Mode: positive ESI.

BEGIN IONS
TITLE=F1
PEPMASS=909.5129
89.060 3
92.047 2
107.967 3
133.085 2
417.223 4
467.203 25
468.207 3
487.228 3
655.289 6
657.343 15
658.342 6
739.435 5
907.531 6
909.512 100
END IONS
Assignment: Low-mass fragments fit 89.060 C4H9O2+. Eluted at 19.4 min.

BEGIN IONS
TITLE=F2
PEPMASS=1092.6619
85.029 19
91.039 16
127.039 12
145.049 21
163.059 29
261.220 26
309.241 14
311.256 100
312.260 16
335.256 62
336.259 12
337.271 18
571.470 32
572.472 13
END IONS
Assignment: Low-mass fragments fit 91.039 C3H7O3+, 85.029 C4H5O2+. Eluted at 19.5 min.

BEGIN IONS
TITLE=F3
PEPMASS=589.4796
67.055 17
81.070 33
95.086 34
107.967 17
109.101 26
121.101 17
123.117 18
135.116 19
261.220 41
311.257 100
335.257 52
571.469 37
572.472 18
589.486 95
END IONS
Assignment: Low-mass fragments fit 135.116 C10H15+, 123.117 C9H15+, 121.101 C9H13+, 109.101 C8H13+, 95.086 C7H11+, 81.070 C6H9+, 67.055 C5H7+. Eluted at 19.5 min.

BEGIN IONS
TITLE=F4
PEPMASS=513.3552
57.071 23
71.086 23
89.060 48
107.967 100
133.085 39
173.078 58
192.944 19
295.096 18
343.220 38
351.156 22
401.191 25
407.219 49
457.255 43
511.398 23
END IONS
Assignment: Low-mass fragments fit 89.060 C4H9O2+, 71.086 C5H11+, 57.071 C4H9+. Possible markers: 89.060 (polyethylene glycol unit). Eluted at 19.6 min.

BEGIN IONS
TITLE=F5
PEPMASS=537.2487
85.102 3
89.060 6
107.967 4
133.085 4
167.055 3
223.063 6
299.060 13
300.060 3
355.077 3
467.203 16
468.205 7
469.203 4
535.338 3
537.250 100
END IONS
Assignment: Low-mass fragments fit 89.060 C4H9O2+, 85.102 C6H13+. Possible markers: 89.060 (polyethylene glycol unit). Eluted at 19.6 min.

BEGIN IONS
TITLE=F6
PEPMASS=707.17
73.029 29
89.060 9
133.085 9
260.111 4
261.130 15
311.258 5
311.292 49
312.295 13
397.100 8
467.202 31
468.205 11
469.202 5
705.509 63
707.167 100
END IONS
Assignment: Low-mass fragments fit 89.060 C4H9O2+, 73.029 C3H5O2+. Eluted at 19.7 min.

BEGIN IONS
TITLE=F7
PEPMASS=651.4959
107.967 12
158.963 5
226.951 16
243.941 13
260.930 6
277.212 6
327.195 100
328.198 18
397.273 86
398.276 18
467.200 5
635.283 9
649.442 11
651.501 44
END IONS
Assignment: No annotation. Eluted at 19.8 min.

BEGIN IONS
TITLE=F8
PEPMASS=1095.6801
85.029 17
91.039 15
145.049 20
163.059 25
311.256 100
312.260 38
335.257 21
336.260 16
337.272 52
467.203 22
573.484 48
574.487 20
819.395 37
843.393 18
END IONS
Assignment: Low-mass fragments fit 91.039 C3H7O3+, 85.029 C4H5O2+. Eluted at 19.9 min.

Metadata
Organism or sample type: Nostoc punctiforme
Mass spectrometer: Q Exactive
Preparation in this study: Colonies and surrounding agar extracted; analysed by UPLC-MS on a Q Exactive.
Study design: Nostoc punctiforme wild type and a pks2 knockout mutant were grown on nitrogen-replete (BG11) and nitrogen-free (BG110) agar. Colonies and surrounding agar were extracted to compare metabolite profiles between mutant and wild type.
Strain: ATCC 29133 (PCC 73102)
Extract: agar surrounding colonies
Genotype: pks2 knockout
Dataset: Nostoc punctiforme ATCC 29133
Repository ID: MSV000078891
